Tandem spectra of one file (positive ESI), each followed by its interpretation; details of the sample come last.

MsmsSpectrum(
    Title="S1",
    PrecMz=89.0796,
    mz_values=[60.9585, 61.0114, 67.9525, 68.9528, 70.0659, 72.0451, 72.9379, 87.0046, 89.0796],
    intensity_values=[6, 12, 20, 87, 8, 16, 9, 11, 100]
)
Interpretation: Unknown. The spectrum may be mixed. tR 147 s. Energy setting: 55.

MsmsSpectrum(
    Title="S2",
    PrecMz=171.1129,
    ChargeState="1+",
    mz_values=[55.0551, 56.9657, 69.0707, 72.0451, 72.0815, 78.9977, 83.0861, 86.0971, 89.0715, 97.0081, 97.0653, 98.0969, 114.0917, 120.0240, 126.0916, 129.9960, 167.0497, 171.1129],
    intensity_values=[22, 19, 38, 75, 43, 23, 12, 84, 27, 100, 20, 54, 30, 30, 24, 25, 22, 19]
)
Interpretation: C8H15N2O2+; most likely C8H14N2O2 as [M+H]+. No structure assigned. tR 153 s. Energy setting: 55.
Fragment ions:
- m/z 171.1129 C8H15N2O2+ precursor
- m/z 126.0916 C7H12NO+ (CH3NO lost)
- m/z 114.0917 C6H12NO+ (C2H3NO lost)
- m/z 98.0969 C6H12N+ (C2H3NO2 lost)
- m/z 97.0653 C6H9O+ (C2H6N2O lost)
- m/z 89.0715 C3H9N2O+ (C5H6O lost)
- m/z 86.0971 C5H12N+ (C3H3NO2 lost)
- m/z 83.0861 C6H11+ (C2H4N2O2 lost)
- m/z 72.0815 C4H10N+ (C4H5NO2 lost)
- m/z 72.0451 C3H6NO+ (C5H9NO lost)
- m/z 69.0707 C5H9+
- m/z 55.0551 C4H7+

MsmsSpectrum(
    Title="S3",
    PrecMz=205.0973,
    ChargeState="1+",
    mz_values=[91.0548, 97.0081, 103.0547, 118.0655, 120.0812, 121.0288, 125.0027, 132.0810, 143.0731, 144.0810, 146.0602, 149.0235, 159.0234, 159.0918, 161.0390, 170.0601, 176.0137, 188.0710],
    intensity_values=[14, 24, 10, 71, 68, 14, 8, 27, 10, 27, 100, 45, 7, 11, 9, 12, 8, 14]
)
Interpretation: C11H13N2O2+; most likely C11H12N2O2 as [M+H]+. No structure assigned. tR 149 s. Energy setting: 55.
Fragment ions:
- m/z 188.0710 C11H10NO2+ (NH3 lost)
- m/z 170.0601 C11H8NO+ (H2O + NH3 lost)
- m/z 159.0918 C10H11N2+ (CH2O2 lost)
- m/z 146.0602 C9H8NO+ (C2H5NO lost)
- m/z 144.0810 C10H10N+ (CH3NO2 lost)
- m/z 143.0731 C10H9N+•
- m/z 132.0810 C9H10N+ (C2H3NO2 lost)
- m/z 121.0288 C7H5O2+ (C4H8N2 lost)
- m/z 120.0812 C8H10N+ (C3H3NO2 lost)
- m/z 118.0655 C8H8N+ (C3H5NO2 lost)
- m/z 103.0547 C8H7+
- m/z 91.0548 C7H7+

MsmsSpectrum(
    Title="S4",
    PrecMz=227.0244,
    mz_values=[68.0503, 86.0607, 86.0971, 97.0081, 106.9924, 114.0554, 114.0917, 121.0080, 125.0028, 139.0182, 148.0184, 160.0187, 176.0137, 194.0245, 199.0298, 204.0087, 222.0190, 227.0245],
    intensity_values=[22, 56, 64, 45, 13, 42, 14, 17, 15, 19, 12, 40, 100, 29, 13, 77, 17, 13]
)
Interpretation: Small ions: 68.0503 C4H6N+. The spectrum may be mixed. tR 148 s. Energy setting: 55.

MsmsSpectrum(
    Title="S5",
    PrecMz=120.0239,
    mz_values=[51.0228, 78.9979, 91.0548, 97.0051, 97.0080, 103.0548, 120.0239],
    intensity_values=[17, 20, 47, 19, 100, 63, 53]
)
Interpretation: No confident match or formula. tR 153 s. Energy setting: 55.

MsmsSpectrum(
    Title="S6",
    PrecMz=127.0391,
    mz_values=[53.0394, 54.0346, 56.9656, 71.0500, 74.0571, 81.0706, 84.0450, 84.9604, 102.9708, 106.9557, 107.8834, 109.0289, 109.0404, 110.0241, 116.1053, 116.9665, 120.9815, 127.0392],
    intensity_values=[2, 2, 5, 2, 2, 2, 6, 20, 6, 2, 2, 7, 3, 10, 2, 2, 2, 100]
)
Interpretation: The ion is C6H7O3+. This scan alone may not settle the call. The spectrum may be mixed. tR 152 s. Energy setting: 55.

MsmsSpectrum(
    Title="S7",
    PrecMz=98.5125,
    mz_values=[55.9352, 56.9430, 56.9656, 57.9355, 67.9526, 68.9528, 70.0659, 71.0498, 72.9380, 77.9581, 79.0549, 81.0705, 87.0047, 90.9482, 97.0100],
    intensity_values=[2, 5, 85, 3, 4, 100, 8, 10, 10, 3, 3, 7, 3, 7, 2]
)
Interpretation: No confident match or formula. The spectrum may be mixed. tR 155 s. Energy setting: 55.

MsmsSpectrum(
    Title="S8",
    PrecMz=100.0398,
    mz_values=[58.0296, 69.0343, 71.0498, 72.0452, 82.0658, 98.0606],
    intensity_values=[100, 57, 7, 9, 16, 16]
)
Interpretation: Ion formula probably C4H6NO2+. The spectrum may be mixed. tR 148 s. Energy setting: 55.
Fragment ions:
- m/z 72.0452 C3H6NO+ (CO lost)
- m/z 58.0296 C2H4NO+ (C2H2O lost)

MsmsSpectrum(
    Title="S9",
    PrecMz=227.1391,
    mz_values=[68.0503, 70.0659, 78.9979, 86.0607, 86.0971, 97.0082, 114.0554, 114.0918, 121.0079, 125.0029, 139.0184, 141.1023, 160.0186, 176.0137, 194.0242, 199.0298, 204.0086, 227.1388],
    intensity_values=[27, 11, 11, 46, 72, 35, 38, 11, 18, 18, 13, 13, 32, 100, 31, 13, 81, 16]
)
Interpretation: C11H19N2O3+; most likely C11H18N2O3 as [M+H]+. No structure assigned. Much of the strong signal is not assigned to this ion. The spectrum may be mixed. tR 148 s. Energy setting: 55.

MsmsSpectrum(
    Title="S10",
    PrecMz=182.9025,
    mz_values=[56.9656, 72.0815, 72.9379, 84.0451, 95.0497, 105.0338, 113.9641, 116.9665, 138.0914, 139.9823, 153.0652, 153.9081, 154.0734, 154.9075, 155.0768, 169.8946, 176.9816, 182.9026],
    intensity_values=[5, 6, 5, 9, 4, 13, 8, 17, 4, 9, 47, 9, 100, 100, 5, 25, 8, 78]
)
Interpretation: Reads as inorganic or metal-containing ion. tR 154 s. Energy setting: 55.

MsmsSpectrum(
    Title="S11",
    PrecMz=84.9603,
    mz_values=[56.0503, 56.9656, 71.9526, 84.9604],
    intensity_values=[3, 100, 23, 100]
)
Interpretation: Reads as inorganic or metal-containing ion. tR 151 s. Energy setting: 55.

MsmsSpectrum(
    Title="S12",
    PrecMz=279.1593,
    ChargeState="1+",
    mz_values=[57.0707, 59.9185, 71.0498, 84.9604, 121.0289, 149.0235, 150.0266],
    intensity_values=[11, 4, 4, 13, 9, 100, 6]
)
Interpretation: C16H23O4+; most likely C16H22O4 as [M+H]+. No structure assigned. Class: Benzene and substituted derivatives. tR 149 s. Energy setting: 55.
Fragment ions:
- m/z 149.0235 C8H5O3+
- m/z 121.0289 C7H5O2+
- m/z 71.0498 C4H7O+
- m/z 57.0707 C4H9+
Possible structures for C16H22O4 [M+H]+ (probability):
- 0.30 Dibutyl phthalate, CCCCOC(=O)c1ccccc1C(=O)OCCCC
- 0.09 Diisobutyl phthalate, CC(C)COC(=O)c1ccccc1C(=O)OCC(C)C
- 0.61 other

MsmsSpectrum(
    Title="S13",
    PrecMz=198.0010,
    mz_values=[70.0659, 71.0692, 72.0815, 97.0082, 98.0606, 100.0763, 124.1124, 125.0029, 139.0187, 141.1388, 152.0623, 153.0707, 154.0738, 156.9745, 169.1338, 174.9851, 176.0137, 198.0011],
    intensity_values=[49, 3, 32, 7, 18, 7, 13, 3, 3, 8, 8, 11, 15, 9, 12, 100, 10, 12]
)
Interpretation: Unknown. tR 148 s. Energy setting: 55.

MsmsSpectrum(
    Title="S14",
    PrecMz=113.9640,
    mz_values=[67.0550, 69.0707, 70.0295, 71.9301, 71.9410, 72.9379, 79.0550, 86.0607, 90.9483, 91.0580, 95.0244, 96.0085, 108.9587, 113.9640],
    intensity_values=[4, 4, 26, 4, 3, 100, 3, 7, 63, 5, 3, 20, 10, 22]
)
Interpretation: Probably not a sample metabolite as such: iron adduct ion, FeC2H4NO+. tR 155 s. Energy setting: 55.

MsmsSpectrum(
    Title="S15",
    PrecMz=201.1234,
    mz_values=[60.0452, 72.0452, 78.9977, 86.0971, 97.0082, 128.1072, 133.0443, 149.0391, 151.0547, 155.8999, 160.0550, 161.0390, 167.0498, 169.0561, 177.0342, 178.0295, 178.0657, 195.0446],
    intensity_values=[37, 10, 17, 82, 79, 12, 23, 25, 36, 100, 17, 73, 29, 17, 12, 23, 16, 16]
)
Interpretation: C9H17N2O3+; most likely C9H16N2O3 as [M+H]+. No structure assigned. Much of the strong signal is not assigned to this ion. The spectrum may be mixed. tR 153 s. Energy setting: 55.

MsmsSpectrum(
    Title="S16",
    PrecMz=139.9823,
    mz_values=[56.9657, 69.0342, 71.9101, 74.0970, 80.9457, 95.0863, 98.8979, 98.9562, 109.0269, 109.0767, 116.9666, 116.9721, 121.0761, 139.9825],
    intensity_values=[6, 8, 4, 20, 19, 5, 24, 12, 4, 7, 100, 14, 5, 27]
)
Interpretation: Reads as inorganic or metal-containing ion. This scan alone may not settle the call. tR 150 s. Energy setting: 55.

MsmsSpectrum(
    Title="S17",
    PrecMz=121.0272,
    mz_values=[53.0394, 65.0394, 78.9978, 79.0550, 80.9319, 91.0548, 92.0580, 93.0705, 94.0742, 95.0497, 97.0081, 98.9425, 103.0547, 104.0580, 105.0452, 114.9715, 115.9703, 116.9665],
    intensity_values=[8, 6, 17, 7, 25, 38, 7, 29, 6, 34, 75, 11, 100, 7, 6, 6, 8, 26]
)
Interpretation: Unknown. The spectrum may be mixed. tR 150 s. Energy setting: 55.

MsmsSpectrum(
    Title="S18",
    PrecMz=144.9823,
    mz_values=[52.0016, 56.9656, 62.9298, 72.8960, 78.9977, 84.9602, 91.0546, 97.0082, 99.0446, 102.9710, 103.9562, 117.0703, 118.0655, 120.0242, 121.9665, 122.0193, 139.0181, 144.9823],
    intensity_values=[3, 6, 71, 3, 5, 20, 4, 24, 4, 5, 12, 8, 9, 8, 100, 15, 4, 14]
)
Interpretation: Reads as inorganic or metal-containing ion. tR 149 s. Energy setting: 55.

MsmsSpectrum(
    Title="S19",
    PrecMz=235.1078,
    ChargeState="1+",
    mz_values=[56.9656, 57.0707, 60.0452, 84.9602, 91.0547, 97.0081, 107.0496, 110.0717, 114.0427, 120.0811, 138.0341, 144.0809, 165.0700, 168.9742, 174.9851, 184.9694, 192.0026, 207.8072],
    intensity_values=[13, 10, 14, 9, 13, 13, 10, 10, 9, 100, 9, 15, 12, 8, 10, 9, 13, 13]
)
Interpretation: C12H15N2O3+; most likely C12H14N2O3 as [M+H]+. No structure assigned. Class: Carboxylic acids and derivatives. tR 153 s. Energy setting: 55.
Fragment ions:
- m/z 144.0809 C10H10N+ (C2H5NO3 lost)
- m/z 120.0811 C8H10N+
- m/z 107.0496 C7H7O+
- m/z 91.0547 C7H7+
- m/z 60.0452 C2H6NO+
- m/z 57.0707 C4H9+
Possible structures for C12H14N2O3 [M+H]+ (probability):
- 0.53 CYCLO(-PHE-SER), O=C1NC(Cc2ccccc2)C(=O)NC1CO
- 0.47 other

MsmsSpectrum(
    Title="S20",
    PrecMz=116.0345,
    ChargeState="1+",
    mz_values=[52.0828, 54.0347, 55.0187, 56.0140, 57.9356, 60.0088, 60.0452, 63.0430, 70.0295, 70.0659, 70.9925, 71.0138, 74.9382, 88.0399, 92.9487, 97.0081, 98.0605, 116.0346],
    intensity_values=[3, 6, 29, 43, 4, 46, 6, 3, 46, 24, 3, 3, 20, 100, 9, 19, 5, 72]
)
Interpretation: C4H6NO3+; most likely C4H5NO3 as [M+H]+. No structure assigned. tR 152 s. Energy setting: 55.
Fragment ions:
- m/z 116.0346 C4H6NO3+ precursor
- m/z 88.0399 C3H6NO2+ (CO lost)
- m/z 70.0295 C3H4NO+ (CH2O2 lost)
- m/z 60.0452 C2H6NO+ (C2O2 lost)
- m/z 60.0088 CH2NO2+ (C3H4O lost)
- m/z 56.0140 C2H2NO+ (C2H4O2 lost)
- m/z 55.0187 C3H3O+ (CH3NO2 lost)
- m/z 54.0347 C3H4N+ (CH2O3 lost)
Possible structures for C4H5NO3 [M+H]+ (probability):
- 0.27 N-Hydroxysuccinimide, O=C1CCC(=O)N1O
- 0.73 other

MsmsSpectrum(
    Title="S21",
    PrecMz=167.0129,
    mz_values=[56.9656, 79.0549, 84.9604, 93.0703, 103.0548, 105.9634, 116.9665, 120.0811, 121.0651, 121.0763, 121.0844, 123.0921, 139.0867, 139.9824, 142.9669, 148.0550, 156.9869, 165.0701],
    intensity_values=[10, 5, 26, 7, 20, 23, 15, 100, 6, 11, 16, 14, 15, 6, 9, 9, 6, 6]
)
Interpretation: No confident match or formula. tR 152 s. Energy setting: 55.

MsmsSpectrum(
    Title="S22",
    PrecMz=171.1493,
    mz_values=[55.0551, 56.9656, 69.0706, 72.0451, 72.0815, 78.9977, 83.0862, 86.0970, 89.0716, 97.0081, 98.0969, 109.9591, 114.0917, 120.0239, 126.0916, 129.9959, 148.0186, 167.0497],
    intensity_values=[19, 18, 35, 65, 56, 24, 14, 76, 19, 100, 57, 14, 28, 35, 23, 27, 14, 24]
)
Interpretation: C9H19N2O+; most likely C9H18N2O as [M+H]+. No structure assigned. The spectrum may be mixed. tR 149 s. Energy setting: 55.
Fragment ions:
- m/z 126.0916 C7H12NO+ (C2H7N lost)
- m/z 114.0917 C6H12NO+ (C3H7N lost)
- m/z 98.0969 C6H12N+ (C3H7NO lost)
- m/z 89.0716 C3H9N2O+ (C6H10 lost)
- m/z 86.0970 C5H12N+ (C4H7NO lost)
- m/z 83.0862 C6H11+ (C3H8N2O lost)
- m/z 72.0815 C4H10N+ (C5H9NO lost)
- m/z 72.0451 C3H6NO+ (C6H13N lost)
- m/z 69.0706 C5H9+
- m/z 55.0551 C4H7+

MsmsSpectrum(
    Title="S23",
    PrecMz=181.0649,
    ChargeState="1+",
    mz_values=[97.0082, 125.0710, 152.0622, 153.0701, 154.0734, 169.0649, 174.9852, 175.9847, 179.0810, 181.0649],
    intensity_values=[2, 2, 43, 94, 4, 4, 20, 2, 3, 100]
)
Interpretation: C13H9O+; most likely C13H8O as [M+H]+. No structure assigned. tR 148 s. Energy setting: 55.
Fragment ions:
- m/z 181.0649 C13H9O+ precursor
- m/z 153.0701 C12H9+ (CO lost)
- m/z 152.0622 C12H8+•
Possible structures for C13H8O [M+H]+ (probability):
- 0.43 Fluorenone, O=C1c2ccccc2-c2ccccc21
- 0.06 Phenalen-1-one, O=C1C=Cc2cccc3cccc1c23
- 0.51 other

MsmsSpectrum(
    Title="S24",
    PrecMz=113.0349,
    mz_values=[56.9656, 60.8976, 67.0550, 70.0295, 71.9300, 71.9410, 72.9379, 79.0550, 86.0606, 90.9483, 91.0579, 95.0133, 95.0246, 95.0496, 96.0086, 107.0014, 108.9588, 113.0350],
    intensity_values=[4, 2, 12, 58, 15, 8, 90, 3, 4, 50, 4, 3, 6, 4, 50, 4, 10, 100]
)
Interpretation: [M+H]+ of C4H4N2O2, probably Uracil, O=c1cc[nH]c(=O)[nH]1. tR 148 s. Energy setting: 55.

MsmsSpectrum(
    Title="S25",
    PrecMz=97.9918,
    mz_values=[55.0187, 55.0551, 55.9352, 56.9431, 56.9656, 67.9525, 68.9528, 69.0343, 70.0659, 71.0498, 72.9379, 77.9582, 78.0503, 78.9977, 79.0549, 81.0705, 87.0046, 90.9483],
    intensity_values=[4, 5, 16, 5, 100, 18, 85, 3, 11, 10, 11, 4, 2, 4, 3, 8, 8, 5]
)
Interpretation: Reads as inorganic or metal-containing ion. The spectrum may be mixed. tR 155 s. Energy setting: 55.

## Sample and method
Source: Bacteroides fragilis
Acquired on: Thermo Q-Exactive HF
Material: microbial cells
Strain: ATCC 25285
Treatment: 13C-labelled inulin tracer
Time: 24 h
Method: Fmoc-derivatization-LC-HRMS
Dataset: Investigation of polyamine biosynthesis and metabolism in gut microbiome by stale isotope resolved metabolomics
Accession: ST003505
